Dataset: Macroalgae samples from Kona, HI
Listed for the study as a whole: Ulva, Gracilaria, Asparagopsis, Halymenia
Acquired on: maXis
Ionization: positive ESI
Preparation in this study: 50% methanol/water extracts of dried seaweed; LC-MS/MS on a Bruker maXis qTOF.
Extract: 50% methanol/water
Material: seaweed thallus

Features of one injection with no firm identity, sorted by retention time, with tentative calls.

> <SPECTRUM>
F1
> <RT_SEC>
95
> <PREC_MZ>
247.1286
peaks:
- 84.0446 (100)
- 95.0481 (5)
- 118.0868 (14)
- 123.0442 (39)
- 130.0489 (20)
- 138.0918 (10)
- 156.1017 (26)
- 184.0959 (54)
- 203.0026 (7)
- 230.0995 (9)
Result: [M+H]+ of C10H18N2O5; best candidate, uncertain: gamma-glutamylvaline, CC(C)C(NC(=O)CCC(N)C(=O)O)C(=O)O. Estimated probability 0.53.
Ranked candidates for C10H18N2O5 [M+H]+: 0.53 gamma-glutamylvaline, CC(C)C(NC(=O)CCC(N)C(=O)O)C(=O)O; 0.04 2-amino-5-[[(1S)-1-carboxybutyl]amino]-5-oxopentanoic acid, CCCC(NC(=O)CCC(N)C(=O)O)C(=O)O; 0.03 H-glu-val-oh, CC(C)C(NC(=O)C(N)CCC(=O)O)C(=O)O; 0.40 something else
Annotated peaks: 84.0446: C4H6NO+; 95.0481: C6H7O+; 118.0868: C5H12NO2+; 123.0442: C7H7O2+; 130.0489: C5H8NO3+; 138.0918: C8H12NO+; 156.1017: C8H14NO2+; 184.0959: C9H14NO3+

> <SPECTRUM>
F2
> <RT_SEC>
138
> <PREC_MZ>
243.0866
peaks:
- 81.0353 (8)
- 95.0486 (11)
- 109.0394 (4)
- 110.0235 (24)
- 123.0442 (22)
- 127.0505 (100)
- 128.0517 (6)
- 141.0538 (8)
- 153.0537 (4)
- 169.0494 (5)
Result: Ion formula probably C11H15O6+. This ion alone may not settle the call. Some main peaks are unassigned, so the spectrum may be mixed.

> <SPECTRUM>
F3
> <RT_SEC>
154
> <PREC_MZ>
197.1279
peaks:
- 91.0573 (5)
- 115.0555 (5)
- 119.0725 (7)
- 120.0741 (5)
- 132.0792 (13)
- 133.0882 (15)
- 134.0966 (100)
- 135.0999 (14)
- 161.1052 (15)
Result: Ion formula probably C10H17N2O2+. The call may need more than this one scan. Estimated probability 0.73.
Annotated peaks: 134.0966: C9H12N+

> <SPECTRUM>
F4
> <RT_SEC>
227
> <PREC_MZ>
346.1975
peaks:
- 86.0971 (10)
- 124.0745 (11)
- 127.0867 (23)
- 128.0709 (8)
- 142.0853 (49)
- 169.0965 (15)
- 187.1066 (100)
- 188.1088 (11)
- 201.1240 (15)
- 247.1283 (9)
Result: Tentatively Asp-Val-Leu, CC(C)CC(NC(=O)C(NC(=O)C(N)CC(=O)O)C(C)C)C(=O)O or a related isomer (C15H27N3O6, [M+H]+). Estimated probability 0.50.
Ranked candidates for C15H27N3O6 [M+H]+: 0.17 Asp-Val-Leu, CC(C)CC(NC(=O)C(NC(=O)C(N)CC(=O)O)C(C)C)C(=O)O; 0.08 Asp-Val-Ile, CCC(C)C(NC(=O)C(NC(=O)C(N)CC(=O)O)C(C)C)C(=O)O; 0.75 something else
Annotated peaks: 86.0971: C5H12N+; 127.0867: C6H11N2O+; 128.0709: C6H10NO2+; 142.0853: C7H12NO2+; 169.0965: C8H13N2O2+; 187.1066: C8H15N2O3+; 201.1240: C9H17N2O3+; 247.1283: C10H19N2O5+

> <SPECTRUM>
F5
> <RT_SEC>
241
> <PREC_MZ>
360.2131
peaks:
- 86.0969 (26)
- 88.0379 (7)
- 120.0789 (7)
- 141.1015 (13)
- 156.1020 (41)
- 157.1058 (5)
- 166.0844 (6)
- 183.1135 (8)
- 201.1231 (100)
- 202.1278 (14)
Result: Tentatively Asp-Leu-Ile, CCC(C)C(NC(=O)C(CC(C)C)NC(=O)C(N)CC(=O)O)C(=O)O or a related isomer (C16H29N3O6, [M+H]+). Estimated probability 0.51.
Ranked candidates for C16H29N3O6 [M+H]+: 0.11 Asp-Ile-Ile, CCC(C)C(NC(=O)C(NC(=O)C(N)CC(=O)O)C(C)CC)C(=O)O; 0.08 Asp-Leu-Ile, CCC(C)C(NC(=O)C(CC(C)C)NC(=O)C(N)CC(=O)O)C(=O)O; 0.07 Asp-Leu-Leu, CC(C)CC(NC(=O)C(CC(C)C)NC(=O)C(N)CC(=O)O)C(=O)O; 0.07 Asp-Ile-Leu, CCC(C)C(NC(=O)C(N)CC(=O)O)C(=O)NC(CC(C)C)C(=O)O; 0.67 something else
Annotated peaks: 86.0969: C5H12N+; 141.1015: C7H13N2O+; 156.1020: C8H14NO2+; 183.1135: C9H15N2O2+; 201.1231: C9H17N2O3+

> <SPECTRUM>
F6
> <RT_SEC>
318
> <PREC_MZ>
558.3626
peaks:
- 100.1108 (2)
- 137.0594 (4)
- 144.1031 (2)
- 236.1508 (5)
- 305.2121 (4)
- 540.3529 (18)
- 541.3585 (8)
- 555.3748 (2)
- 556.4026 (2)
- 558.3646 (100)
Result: Mass differences fit H2O to 540.3529.

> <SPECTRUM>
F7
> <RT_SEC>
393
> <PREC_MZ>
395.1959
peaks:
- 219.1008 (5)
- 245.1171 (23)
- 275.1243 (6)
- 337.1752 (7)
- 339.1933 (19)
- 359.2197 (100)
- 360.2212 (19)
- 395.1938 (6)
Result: Ion C20H33ClNaO4+, likely [M+Na]+ of C20H33ClO4; structure open. This scan alone may not settle the call. Estimated probability 0.90.
Ranked candidates for C20H33ClO4 [M+Na]+: 0.11 CCCCCC=CCC(O)C=CC(Cl)C(O)CC=CCCCC(=O)O (in silico); 0.89 something else
Annotated peaks: 275.1243: C14H20NaO4+; 359.2197: C20H32NaO4+; 395.1938: C20H33ClNaO4+ precursor

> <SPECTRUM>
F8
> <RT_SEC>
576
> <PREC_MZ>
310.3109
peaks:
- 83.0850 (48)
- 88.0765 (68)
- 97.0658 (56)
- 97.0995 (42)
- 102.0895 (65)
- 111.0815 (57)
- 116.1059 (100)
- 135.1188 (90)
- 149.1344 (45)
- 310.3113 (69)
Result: Ion C20H40NO+, likely [M+H]+ of C20H39NO; structure open.

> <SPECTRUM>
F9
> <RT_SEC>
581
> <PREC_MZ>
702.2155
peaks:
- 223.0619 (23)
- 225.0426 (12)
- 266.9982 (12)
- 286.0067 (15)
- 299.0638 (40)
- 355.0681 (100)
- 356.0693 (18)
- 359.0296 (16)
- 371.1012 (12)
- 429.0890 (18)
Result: Reads as siloxane background ion. Estimated probability 0.95.
